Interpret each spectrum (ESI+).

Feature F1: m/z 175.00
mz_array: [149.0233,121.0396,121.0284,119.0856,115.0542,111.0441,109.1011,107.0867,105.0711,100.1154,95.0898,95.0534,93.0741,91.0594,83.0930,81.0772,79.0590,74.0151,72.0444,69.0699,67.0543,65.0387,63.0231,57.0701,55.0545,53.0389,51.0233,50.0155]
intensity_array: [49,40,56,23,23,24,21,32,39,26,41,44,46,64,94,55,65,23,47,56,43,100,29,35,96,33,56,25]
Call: Reads as inorganic or metal-containing ion. This scan alone may not settle the call. RT 234 s.

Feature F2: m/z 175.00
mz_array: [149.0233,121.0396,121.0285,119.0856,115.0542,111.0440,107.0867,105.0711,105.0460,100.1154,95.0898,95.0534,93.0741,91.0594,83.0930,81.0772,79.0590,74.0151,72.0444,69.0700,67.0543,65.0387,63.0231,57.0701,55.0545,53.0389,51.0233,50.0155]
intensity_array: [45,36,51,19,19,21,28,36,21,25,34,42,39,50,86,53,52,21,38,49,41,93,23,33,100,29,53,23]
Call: Reads as inorganic or metal-containing ion. This scan alone may not settle the call. RT 235 s.

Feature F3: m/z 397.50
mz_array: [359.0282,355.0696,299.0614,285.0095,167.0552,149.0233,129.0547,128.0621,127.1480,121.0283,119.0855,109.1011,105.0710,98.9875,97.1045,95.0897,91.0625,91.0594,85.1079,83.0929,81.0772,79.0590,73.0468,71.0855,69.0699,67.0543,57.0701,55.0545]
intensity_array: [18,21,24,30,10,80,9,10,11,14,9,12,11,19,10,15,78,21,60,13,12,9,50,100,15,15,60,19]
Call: Reads as inorganic or metal-containing ion. This scan alone may not settle the call. RT 235 s.

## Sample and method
Acquired on: Q Exactive HF-X
Preparation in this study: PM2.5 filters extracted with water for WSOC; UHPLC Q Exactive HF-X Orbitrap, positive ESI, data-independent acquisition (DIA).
Material: retention time index standard mix
Run type: standard
Extract: water (water-soluble organic compounds)
Study: MCOH LC-Orbitrap HRMS ESI+ WSOC Dataset
